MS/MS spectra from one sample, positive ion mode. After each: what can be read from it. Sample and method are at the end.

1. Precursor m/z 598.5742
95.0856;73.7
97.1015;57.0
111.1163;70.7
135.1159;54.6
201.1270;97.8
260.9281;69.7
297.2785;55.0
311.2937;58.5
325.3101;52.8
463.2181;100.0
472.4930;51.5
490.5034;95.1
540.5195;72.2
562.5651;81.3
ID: Ion formula probably C37H76NO4+. Retention 67.0 min.

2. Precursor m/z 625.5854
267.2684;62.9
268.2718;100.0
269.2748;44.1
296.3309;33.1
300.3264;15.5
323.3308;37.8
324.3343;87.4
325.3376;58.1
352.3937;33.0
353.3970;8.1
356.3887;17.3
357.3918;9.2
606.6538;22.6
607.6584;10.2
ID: Ion formula probably C38H77N2O4+. Retention 67.0 min.

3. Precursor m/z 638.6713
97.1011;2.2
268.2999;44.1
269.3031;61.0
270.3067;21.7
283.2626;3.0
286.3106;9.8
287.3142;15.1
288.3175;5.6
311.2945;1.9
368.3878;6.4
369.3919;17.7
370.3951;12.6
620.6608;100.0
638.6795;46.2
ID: Ion formula probably C42H86NO2+. The selected precursor is its M+2 isotope peak. Retention 67.1 min.

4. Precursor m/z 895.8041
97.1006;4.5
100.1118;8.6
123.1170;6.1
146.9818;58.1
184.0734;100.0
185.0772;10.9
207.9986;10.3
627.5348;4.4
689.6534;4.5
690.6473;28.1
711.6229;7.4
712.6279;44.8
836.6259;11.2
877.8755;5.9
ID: Low-mass fragments fit 123.1170 C9H15+, 100.1118 C6H14N+. Retention 67.2 min.

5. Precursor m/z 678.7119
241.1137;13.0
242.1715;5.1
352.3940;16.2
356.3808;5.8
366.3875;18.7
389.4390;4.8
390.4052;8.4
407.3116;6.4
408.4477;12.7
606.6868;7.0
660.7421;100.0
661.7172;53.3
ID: Likely inorganic or metal-containing ion. This scan alone may not settle the call. (p = 0.78). Retention 67.2 min.

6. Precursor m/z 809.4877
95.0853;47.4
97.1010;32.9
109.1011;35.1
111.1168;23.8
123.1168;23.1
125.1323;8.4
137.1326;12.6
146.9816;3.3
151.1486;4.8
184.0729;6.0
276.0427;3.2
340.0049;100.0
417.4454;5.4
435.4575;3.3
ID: Low-mass fragments fit 137.1326 C10H17+, 125.1323 C9H17+, 123.1168 C9H15+, 111.1168 C8H15+, 109.1011 C8H13+, 97.1010 C7H13+, 95.0853 C7H11+. Retention 67.3 min.

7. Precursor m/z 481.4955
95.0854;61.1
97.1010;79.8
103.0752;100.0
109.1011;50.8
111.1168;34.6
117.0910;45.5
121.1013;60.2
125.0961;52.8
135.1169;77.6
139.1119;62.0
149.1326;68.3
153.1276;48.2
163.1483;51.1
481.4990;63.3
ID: Tentatively Methyl hentriacontanoate, CCCCCCCCCCCCCCCCCCCCCCCCCCCCCCC(=O)OC or a related isomer (C32H64O2, [M+H]+). (p = 0.51). Retention 67.4 min.
Assigned peaks: 481.4990 C32H65O2+ (precursor); 163.1483 C12H19+; 153.1276 C10H17O+; 149.1326 C11H17+; 139.1119 C9H15O+; 135.1169 C10H15+; 125.0961 C8H13O+; 121.1013 C9H13+; 117.0910 C6H13O2+; 111.1168 C8H15+; 109.1011 C8H13+; 103.0752 C5H11O2+; 97.1010 C7H13+; 95.0854 C7H11+
Ranked candidates for C32H64O2 [M+H]+: 21% Methyl hentriacontanoate, CCCCCCCCCCCCCCCCCCCCCCCCCCCCCCC(=O)OC; 5% ethyl triacontanoate, CCCCCCCCCCCCCCCCCCCCCCCCCCCCCC(=O)OCC; 4% hexyl hexacosanoate, CCCCCCCCCCCCCCCCCCCCCCCCCC(=O)OCCCCCC; 70% other

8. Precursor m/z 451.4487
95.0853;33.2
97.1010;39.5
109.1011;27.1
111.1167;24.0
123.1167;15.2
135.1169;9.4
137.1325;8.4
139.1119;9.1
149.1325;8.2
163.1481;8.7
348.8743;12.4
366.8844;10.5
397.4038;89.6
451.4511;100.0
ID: Formula candidates: C30H59O2+ (score 0.81, explains 91%). Under C30H59O2+: assigned ions: 397.4038 C26H53O2+, 163.1481 C12H19+, 149.1325 C11H17+, 139.1119 C9H15O+, 137.1325 C10H17+, 135.1169 C10H15+, 123.1167 C9H15+, 111.1167 C8H15+, 109.1011 C8H13+, 97.1010 C7H13+, 95.0853 C7H11+. Retention 67.5 min.

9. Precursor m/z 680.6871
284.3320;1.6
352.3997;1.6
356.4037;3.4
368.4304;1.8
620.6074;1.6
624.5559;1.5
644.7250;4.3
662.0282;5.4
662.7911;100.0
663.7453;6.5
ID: Ion formula C44H90NO3+; adduct and structure open. This scan alone may not settle the call. Retention 67.6 min.

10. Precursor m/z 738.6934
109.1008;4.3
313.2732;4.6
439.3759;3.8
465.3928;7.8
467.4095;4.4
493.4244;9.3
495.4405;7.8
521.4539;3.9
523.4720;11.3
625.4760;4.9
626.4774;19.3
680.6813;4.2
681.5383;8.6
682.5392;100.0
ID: Ion formula probably C46H92NO5+. Some main peaks are unassigned, so the spectrum may be mixed. Retention 67.8 min.

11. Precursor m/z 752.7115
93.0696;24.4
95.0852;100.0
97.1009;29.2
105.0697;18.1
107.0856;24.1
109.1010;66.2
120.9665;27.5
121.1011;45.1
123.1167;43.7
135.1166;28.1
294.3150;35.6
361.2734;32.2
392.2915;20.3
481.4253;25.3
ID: Ion formula probably C47H94NO5+. This scan alone may not settle the call. (p = 0.72). Retention 67.8 min.
Assigned peaks: 481.4253 C30H57O4+; 361.2734 C23H37O3+; 294.3150 C20H40N+; 135.1166 C10H15+; 123.1167 C9H15+; 121.1011 C9H13+; 109.1010 C8H13+; 107.0856 C8H11+; 105.0697 C8H9+; 97.1009 C7H13+; 95.0852 C7H11+; 93.0696 C7H9+

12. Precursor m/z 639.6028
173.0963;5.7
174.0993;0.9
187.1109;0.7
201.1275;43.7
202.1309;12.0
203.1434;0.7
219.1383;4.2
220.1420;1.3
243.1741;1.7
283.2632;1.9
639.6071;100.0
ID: Formula candidates: C39H79N2O4+ (score 0.40, explains 96%); C44H79O2+ (score 0.17, explains 69%). Retention 67.9 min.

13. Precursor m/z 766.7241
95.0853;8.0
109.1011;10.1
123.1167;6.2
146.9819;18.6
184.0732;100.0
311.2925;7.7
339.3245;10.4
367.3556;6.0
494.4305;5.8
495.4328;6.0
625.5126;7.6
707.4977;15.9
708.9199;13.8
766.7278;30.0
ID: Low-mass fragments fit 123.1167 C9H15+, 109.1011 C8H13+, 95.0853 C7H11+. Retention 67.9 min.

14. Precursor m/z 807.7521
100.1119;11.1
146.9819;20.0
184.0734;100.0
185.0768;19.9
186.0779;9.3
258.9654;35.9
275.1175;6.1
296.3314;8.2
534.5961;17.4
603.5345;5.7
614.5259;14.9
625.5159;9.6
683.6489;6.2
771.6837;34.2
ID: Low-mass fragments fit 100.1119 C6H14N+. Retention 68.0 min.

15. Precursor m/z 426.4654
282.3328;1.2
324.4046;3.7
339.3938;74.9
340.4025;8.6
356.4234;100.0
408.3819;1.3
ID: Ion formula C28H60NO+; adduct and structure open. This scan alone may not settle the call. Retention 68.1 min.

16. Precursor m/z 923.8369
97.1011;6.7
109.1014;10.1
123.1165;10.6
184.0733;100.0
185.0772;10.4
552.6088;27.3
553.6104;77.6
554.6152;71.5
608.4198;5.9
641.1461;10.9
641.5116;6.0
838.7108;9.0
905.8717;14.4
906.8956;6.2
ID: Low-mass fragments fit 123.1165 C9H15+, 109.1014 C8H13+, 97.1011 C7H13+. Retention 68.2 min.

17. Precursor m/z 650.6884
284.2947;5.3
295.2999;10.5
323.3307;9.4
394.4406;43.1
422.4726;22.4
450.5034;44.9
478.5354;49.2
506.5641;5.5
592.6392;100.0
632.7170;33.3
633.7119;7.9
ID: Likely inorganic or metal-containing ion. This scan alone may not settle the call. (p = 0.78). Retention 68.3 min.

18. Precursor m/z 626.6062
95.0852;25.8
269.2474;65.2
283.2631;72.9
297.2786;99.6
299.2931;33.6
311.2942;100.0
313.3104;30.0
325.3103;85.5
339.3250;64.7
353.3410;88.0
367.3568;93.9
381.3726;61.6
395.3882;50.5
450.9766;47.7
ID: Ion formula probably C39H80NO4+. (p = 0.88). Retention 68.3 min.
Assigned peaks: 395.3882 C26H51O2+; 381.3726 C25H49O2+; 367.3568 C24H47O2+; 353.3410 C23H45O2+; 339.3250 C22H43O2+; 325.3103 C21H41O2+; 313.3104 C20H41O2+; 311.2942 C20H39O2+; 297.2786 C19H37O2+; 283.2631 C18H35O2+; 269.2474 C17H33O2+; 95.0852 C7H11+

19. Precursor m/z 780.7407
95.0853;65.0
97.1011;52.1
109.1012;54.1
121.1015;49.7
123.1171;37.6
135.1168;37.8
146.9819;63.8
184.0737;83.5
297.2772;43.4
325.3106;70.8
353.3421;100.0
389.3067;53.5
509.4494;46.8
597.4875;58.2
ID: Low-mass fragments fit 135.1168 C10H15+, 123.1171 C9H15+, 121.1015 C9H13+, 109.1012 C8H13+, 97.1011 C7H13+, 95.0853 C7H11+. Retention 68.5 min.

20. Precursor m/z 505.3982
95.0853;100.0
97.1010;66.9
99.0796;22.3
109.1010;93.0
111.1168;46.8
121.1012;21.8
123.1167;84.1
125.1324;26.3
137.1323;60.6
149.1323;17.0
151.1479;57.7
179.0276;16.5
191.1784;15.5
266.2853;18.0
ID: Ion formula probably C30H53N2O4+. This scan alone may not settle the call. (p = 0.73). Retention 68.5 min.
Assigned peaks: 266.2853 C18H36N+; 151.1479 C11H19+; 149.1323 C11H17+; 137.1323 C10H17+; 125.1324 C9H17+; 123.1167 C9H15+; 121.1012 C9H13+; 111.1168 C8H15+; 109.1010 C8H13+; 99.0796 C6H11O+; 97.1010 C7H13+; 95.0853 C7H11+

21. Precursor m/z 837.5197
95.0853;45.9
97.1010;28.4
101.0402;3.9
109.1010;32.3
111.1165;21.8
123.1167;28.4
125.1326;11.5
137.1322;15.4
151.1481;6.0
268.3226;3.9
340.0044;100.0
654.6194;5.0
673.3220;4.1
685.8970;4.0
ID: Low-mass fragments fit 151.1481 C11H19+, 137.1322 C10H17+, 125.1326 C9H17+, 123.1167 C9H15+, 111.1165 C8H15+, 109.1010 C8H13+, 97.1010 C7H13+, 95.0853 C7H11+. Retention 68.6 min.

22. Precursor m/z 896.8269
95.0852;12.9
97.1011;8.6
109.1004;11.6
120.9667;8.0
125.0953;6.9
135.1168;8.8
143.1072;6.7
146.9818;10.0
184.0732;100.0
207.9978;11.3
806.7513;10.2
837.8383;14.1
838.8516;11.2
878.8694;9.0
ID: Low-mass fragments fit 143.1072 C8H15O2+, 135.1168 C10H15+, 97.1011 C7H13+, 95.0852 C7H11+. Retention 68.6 min.

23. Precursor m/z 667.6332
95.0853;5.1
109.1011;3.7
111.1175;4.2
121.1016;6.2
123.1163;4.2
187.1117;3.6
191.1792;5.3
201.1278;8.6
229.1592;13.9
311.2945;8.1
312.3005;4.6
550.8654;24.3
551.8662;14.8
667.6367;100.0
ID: Low-mass fragments fit 123.1163 C9H15+, 121.1016 C9H13+, 111.1175 C8H15+, 109.1011 C8H13+, 95.0853 C7H11+. Retention 68.6 min.

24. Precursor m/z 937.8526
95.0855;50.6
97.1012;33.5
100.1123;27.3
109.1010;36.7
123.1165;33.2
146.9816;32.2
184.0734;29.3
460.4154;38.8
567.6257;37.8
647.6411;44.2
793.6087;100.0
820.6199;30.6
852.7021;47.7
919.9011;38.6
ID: Ion formula probably C62H113O5+. Retention 68.7 min.

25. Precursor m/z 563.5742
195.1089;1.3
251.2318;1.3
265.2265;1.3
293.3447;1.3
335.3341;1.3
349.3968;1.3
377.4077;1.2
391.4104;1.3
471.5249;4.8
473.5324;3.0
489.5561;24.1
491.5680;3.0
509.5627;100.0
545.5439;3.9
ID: Ion formula probably C38H75O2+. This scan alone may not settle the call. Retention 68.8 min.

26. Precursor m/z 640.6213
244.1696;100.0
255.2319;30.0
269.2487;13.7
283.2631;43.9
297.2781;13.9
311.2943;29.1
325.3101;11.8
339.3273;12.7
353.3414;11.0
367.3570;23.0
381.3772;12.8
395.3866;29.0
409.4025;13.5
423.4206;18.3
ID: Ion formula C40H82NO4+; adduct and structure open. (p = 0.94). Retention 69.0 min.
Assigned peaks: 423.4206 C28H55O2+; 409.4025 C27H53O2+; 395.3866 C26H51O2+; 367.3570 C24H47O2+; 353.3414 C23H45O2+; 339.3273 C22H43O2+; 325.3101 C21H41O2+; 311.2943 C20H39O2+; 297.2781 C19H37O2+; 283.2631 C18H35O2+; 269.2487 C17H33O2+; 255.2319 C16H31O2+

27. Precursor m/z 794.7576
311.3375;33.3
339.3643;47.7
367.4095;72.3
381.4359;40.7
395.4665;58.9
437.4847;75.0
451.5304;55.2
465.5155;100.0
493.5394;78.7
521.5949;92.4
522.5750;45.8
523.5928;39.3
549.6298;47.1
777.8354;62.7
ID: Ion formula probably C50H100NO5+. Retention 69.0 min.

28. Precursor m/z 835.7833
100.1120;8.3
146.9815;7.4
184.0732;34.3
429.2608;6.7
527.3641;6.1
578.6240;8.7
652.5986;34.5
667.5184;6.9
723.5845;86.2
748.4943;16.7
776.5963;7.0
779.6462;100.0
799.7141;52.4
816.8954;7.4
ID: Low-mass fragments fit 100.1120 C6H14N+. Retention 69.0 min.

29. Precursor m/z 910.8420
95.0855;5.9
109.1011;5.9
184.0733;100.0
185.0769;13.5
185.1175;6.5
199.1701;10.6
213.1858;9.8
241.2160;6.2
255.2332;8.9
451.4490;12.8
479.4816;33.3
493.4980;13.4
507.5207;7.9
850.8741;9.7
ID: Low-mass fragments fit 109.1011 C8H13+, 95.0855 C7H11+. Retention 69.1 min.

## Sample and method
Sample origin: Homo sapiens
MS platform: LTQ Orbitrap Velos
Sample metadata: method: lipidomics, positive mode; time: 18 hours; material: Calu-3 2B4 cells; treatment: MERS-CoV expressing RFP infection
Study: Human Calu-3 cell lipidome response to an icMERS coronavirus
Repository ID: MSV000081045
